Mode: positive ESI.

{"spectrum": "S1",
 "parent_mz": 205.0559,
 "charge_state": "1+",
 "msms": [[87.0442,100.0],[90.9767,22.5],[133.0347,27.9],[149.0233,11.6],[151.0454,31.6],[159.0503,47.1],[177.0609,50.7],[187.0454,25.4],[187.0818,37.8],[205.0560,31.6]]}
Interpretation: Neutral losses: H2O to 187.0454, CO to 177.0609, CH2O2 to 159.0503. No formula scored well. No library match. Retention time: 5.8 min.

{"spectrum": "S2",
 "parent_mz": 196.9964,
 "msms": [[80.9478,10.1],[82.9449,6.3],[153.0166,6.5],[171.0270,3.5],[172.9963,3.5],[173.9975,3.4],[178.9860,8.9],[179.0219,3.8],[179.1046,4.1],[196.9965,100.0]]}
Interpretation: Neutral losses: H2O to 178.9860. No formula scored well. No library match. Retention time: 5.8 min.

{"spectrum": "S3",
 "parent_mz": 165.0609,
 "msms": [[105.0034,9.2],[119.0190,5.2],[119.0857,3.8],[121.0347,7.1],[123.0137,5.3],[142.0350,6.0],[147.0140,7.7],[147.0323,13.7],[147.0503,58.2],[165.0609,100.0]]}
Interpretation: Neutral losses: H2O to 147.0503. Small ions: 119.0857 C9H11+. No formula scored well. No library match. Retention time: 5.8 min.

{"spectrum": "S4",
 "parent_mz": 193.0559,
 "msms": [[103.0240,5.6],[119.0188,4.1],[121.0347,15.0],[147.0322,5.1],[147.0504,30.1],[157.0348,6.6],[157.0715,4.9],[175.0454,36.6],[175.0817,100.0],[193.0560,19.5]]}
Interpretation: Neutral losses: H2O to 175.0454, CH2O2 to 147.0504. No formula scored well. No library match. Retention time: 5.8 min.

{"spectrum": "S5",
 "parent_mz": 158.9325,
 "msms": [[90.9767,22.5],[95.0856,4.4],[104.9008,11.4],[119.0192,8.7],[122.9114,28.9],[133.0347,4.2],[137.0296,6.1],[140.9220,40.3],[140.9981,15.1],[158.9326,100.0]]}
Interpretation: Neutral losses: H2O to 140.9220, 2 H2O to 122.9114, 3 H2O to 104.9008. No formula scored well. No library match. Retention time: 5.8 min.

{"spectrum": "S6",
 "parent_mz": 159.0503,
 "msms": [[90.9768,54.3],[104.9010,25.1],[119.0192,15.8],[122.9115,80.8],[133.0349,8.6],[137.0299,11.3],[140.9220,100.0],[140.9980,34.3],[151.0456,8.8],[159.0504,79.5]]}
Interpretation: No formula scored well. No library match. Retention time: 5.8 min.

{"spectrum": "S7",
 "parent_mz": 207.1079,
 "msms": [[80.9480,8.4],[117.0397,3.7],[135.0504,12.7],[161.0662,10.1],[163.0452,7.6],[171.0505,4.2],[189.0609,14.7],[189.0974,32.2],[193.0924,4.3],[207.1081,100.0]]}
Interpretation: Neutral losses: H2O to 189.0974, C2H6O to 161.0662. No formula scored well. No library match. Retention time: 5.8 min.

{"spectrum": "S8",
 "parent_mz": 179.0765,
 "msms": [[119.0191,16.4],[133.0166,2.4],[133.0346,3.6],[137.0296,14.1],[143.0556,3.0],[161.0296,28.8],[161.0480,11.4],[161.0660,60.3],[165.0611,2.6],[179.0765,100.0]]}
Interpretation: Neutral losses: H2O to 161.0660, C3H6 to 137.0296. No formula scored well. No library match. Retention time: 5.8 min.

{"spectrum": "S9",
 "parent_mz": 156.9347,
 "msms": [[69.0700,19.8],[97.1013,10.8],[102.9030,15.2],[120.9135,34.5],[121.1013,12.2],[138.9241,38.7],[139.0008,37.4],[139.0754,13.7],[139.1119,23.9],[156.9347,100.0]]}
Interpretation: Neutral losses: H2O to 138.9241, 2 H2O to 120.9135, 3 H2O to 102.9030. No formula scored well. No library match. Retention time: 5.8 min.

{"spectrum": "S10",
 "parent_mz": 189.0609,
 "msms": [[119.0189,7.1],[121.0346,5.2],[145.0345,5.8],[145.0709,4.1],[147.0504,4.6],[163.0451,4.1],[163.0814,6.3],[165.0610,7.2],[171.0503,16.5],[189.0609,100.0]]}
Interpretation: Neutral losses: H2O to 171.0503, C2H2O to 147.0504, CO2 to 145.0709. No formula scored well. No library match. Retention time: 5.8 min.

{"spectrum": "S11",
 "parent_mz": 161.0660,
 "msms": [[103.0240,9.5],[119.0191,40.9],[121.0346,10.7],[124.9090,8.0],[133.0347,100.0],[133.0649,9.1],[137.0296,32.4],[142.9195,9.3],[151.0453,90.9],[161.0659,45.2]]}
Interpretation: Neutral losses: C2H4 to 133.0347, C3H6 to 119.0191. No formula scored well. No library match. Retention time: 5.8 min.

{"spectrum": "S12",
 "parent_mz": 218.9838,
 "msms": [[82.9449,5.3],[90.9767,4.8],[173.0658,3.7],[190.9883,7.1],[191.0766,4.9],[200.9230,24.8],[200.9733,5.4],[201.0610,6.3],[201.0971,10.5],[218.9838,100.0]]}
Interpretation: Neutral losses: H2O to 200.9733, CO to 190.9883. No formula scored well. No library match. Retention time: 5.8 min.

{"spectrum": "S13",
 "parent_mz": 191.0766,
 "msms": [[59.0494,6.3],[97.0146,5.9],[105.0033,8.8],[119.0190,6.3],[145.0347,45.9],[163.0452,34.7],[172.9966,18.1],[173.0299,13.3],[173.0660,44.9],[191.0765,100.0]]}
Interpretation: Neutral losses: H2O to 173.0660, C2H4 to 163.0452, C2H6O to 145.0347. No formula scored well. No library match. Retention time: 5.8 min.

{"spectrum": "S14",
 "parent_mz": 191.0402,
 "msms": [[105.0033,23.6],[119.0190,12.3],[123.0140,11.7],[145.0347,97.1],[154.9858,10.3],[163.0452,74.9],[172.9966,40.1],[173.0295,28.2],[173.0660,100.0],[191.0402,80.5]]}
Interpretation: Neutral losses: H2O to 173.0295, CO to 163.0452, CH2O2 to 145.0347. No formula scored well. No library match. Retention time: 5.9 min.

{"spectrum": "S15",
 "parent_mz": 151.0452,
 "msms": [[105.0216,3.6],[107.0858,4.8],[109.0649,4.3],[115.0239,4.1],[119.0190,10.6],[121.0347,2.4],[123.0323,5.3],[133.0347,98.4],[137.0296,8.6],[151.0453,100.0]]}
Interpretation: Neutral losses: H2O to 133.0347, CH4O to 119.0190. No formula scored well. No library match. Retention time: 5.9 min.

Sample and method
Method: laboratory 24
Run type: blank
Data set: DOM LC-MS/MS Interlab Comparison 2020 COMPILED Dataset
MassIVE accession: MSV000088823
